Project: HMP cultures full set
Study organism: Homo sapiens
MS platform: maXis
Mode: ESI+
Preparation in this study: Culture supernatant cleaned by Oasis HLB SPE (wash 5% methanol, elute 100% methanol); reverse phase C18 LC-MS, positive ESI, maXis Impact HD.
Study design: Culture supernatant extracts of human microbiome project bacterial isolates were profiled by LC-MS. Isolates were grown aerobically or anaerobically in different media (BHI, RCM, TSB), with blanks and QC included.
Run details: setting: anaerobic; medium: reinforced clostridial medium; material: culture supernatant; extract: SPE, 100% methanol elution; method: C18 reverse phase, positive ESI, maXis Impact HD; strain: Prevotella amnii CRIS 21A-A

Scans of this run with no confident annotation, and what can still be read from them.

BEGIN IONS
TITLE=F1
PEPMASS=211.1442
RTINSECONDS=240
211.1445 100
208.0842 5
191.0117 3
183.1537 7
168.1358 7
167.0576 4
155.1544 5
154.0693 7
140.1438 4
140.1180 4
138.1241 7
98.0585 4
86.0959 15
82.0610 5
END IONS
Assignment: Tentatively Cyclo(proline-leucine), CC(C)CC1NC(=O)C2CCCN2C1=O or a related isomer (C11H18N2O2, [M+H]+).

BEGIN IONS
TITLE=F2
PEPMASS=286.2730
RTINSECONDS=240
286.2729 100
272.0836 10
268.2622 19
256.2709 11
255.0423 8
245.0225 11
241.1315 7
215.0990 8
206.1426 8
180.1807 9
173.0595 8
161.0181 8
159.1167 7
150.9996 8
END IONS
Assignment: Tentative composition C17H36NO2+.

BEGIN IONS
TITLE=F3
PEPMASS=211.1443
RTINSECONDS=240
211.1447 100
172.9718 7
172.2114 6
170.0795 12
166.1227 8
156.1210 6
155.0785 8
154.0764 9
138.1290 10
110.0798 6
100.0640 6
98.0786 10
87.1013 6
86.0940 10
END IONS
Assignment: Ion C11H19N2O2+, likely [M+H]+ of C11H18N2O2; structure open.

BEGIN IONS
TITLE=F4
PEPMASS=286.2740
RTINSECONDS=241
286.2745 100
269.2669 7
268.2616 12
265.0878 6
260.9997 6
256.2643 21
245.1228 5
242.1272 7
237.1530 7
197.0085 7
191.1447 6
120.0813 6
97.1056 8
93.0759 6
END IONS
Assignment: Composition C17H36NO2+; not identified further.

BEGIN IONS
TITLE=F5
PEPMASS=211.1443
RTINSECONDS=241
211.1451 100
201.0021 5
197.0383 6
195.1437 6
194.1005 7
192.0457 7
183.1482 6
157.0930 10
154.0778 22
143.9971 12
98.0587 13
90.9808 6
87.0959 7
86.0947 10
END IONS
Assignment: Composition C11H19N2O2+; not identified further.

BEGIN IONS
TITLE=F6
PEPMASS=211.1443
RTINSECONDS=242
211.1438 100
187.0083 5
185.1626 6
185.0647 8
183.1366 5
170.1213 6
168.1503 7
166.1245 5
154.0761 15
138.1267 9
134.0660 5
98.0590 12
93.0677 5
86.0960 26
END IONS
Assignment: Ion C11H19N2O2+, likely [M+H]+ of C11H18N2O2; structure open.

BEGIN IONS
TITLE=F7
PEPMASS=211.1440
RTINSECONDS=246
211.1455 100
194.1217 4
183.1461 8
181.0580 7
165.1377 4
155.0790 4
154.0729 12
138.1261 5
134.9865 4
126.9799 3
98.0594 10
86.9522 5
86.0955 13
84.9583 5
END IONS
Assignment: Tentatively Cyclo(proline-leucine), CC(C)CC1NC(=O)C2CCCN2C1=O or a related isomer (C11H18N2O2, [M+H]+).

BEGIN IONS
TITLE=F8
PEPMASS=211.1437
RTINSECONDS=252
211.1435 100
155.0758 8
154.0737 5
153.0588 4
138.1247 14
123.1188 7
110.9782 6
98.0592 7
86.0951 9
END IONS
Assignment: Ion C11H19N2O2+, likely [M+H]+ of C11H18N2O2; structure open.

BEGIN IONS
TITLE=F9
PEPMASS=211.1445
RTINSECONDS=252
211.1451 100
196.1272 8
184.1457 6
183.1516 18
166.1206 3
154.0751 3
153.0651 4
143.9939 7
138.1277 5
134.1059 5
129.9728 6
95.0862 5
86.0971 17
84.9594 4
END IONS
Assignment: Ion C11H19N2O2+, likely [M+H]+ of C11H18N2O2; structure open.

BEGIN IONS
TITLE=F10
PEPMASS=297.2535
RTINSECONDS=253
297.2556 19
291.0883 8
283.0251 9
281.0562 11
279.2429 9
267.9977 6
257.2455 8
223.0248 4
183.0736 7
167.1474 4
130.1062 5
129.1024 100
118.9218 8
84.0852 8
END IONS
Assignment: Ion C17H33N2O2+, likely [M+H]+ of C17H32N2O2; structure open.
Peak assignments: m/z 129.1024 C6H13N2O+ | m/z 257.2455 C16H33O2+ | m/z 279.2429 C17H31N2O+ | m/z 297.2556 C17H33N2O2+ (precursor)
Structure candidates, most likely first: N-[(3S)-2-oxoazepan-3-yl]undecanamide, CCCCCCCCCCC(=O)NC1CCCCNC1=O as [M+H]+ (0.16) | 2-amino-6-(undecanoylamino)hexanoic acid, CCCCCCCCCCC(=O)NCCCCC(N)C(=O)O as [M+H-H2O]+ (in silico) (0.05) | not listed (0.79)

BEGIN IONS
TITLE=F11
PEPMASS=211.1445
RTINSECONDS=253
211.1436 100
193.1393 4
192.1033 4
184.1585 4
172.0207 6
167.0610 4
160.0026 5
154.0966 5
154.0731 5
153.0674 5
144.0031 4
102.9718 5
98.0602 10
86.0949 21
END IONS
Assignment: Ion C11H19N2O2+, likely [M+H]+ of C11H18N2O2; structure open.

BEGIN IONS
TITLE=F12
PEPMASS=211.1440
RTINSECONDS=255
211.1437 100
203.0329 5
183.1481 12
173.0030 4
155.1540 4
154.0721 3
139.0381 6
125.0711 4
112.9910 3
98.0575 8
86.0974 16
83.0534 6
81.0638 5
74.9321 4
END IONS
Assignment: Composition C11H19N2O2+; not identified further.

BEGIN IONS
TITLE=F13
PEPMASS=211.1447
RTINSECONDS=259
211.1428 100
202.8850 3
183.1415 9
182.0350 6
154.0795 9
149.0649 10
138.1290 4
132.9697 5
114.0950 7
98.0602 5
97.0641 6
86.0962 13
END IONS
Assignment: Ion C11H19N2O2+, likely [M+H]+ of C11H18N2O2; structure open.

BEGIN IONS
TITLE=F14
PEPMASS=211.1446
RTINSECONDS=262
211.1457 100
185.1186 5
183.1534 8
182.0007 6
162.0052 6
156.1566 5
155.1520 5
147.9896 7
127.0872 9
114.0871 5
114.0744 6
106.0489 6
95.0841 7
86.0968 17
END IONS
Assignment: Tentatively Cyclo(proline-leucine), CC(C)CC1NC(=O)C2CCCN2C1=O or a related isomer (C11H18N2O2, [M+H]+).

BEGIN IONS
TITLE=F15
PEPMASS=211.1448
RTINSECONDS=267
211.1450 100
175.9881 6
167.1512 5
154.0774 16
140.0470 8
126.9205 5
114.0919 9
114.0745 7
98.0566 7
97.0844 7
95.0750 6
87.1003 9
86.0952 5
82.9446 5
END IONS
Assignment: Tentative composition C11H19N2O2+.

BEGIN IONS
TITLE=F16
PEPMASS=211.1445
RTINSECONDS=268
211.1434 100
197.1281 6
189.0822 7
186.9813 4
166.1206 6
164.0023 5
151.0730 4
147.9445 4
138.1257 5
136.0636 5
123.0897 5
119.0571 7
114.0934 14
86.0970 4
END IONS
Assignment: Tentative composition C11H19N2O2+.

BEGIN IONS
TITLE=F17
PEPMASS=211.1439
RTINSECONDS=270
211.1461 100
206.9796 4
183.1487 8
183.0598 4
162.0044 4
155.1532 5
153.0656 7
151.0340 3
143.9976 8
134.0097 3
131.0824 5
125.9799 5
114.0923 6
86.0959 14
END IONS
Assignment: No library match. Formula: undetermined. Neutral losses: CO to 183.1487. By mass alone: 155.1532 C9H19N2+, 114.0923 C6H12NO+, 86.0959 C5H12N+.

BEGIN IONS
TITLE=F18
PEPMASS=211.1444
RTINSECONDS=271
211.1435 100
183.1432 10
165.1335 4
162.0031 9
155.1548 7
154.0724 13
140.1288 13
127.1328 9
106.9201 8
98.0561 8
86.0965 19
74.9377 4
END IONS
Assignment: Ion C11H19N2O2+, likely [M+H]+ of C11H18N2O2; structure open.

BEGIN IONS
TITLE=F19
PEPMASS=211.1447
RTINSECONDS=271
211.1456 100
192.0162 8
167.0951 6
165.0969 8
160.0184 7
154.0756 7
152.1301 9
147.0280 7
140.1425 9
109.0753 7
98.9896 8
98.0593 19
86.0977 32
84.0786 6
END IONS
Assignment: Ion C11H19N2O2+, likely [M+H]+ of C11H18N2O2; structure open.

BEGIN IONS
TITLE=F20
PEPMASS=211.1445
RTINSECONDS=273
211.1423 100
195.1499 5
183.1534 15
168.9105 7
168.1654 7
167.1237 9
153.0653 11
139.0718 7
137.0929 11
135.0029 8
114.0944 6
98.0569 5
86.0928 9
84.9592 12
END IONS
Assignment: Tentative composition C11H19N2O2+.

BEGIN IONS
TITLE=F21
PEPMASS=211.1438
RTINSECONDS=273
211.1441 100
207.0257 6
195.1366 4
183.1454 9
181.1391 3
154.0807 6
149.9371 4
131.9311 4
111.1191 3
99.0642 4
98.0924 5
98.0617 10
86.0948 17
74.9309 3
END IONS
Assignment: Ion C11H19N2O2+, likely [M+H]+ of C11H18N2O2; structure open.

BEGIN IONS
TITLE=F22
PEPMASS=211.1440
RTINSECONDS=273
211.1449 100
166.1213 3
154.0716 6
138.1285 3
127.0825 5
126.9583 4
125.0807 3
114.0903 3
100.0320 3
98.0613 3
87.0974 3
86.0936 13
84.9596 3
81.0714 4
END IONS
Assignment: Composition C11H19N2O2+; not identified further.

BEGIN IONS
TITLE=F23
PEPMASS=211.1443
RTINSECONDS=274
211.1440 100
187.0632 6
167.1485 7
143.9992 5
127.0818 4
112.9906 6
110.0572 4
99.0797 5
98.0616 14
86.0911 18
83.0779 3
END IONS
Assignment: Ion C11H19N2O2+, likely [M+H]+ of C11H18N2O2; structure open.

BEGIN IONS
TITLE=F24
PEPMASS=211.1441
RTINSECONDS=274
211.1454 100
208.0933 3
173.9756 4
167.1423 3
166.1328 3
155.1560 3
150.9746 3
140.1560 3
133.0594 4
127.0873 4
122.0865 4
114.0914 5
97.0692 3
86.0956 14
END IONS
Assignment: Ion C11H19N2O2+, likely [M+H]+ of C11H18N2O2; structure open.

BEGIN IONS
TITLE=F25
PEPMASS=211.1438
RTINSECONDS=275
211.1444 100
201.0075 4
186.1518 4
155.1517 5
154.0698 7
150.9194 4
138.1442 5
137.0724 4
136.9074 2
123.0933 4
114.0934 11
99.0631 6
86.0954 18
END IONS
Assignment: Ion C11H19N2O2+, likely [M+H]+ of C11H18N2O2; structure open.

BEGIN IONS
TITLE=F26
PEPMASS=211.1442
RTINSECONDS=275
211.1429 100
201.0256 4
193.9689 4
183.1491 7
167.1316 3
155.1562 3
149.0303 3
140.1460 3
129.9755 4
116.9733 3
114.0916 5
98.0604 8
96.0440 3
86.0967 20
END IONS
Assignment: Tentatively Cyclo(proline-leucine), CC(C)CC1NC(=O)C2CCCN2C1=O or a related isomer (C11H18N2O2, [M+H]+). Likely class: Carboxylic acids and derivatives.
Peak assignments: m/z 86.0967 C5H12N+ | m/z 96.0440 C5H6NO+ | m/z 98.0604 C5H8NO+ | m/z 114.0916 C6H12NO+ | m/z 183.1491 C10H19N2O+ | m/z 211.1429 C11H19N2O2+ (precursor)
Structure candidates for C11H18N2O2 [M+H]+, most likely first: Cyclo(proline-leucine), CC(C)CC1NC(=O)C2CCCN2C1=O (0.43) | CCCCC1NC(=O)C2CCCN2C1=O (0.11) | not listed (0.46)

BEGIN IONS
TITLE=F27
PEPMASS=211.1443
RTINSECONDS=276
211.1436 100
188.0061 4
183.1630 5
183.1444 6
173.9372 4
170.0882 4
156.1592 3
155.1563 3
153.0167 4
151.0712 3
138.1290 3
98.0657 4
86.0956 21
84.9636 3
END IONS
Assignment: Ion C11H19N2O2+, likely [M+H]+ of C11H18N2O2; structure open.

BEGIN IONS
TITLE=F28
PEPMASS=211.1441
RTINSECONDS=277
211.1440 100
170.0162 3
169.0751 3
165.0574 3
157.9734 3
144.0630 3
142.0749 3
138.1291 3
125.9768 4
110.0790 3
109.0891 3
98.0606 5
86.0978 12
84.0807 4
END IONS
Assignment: Ion C11H19N2O2+, likely [M+H]+ of C11H18N2O2; structure open.

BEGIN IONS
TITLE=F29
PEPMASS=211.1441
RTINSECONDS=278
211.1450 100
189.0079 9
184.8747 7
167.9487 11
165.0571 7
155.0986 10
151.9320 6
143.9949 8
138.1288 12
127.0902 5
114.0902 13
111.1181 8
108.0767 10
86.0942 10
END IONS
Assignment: Tentatively Cyclo(proline-leucine), CC(C)CC1NC(=O)C2CCCN2C1=O or a related isomer (C11H18N2O2, [M+H]+).
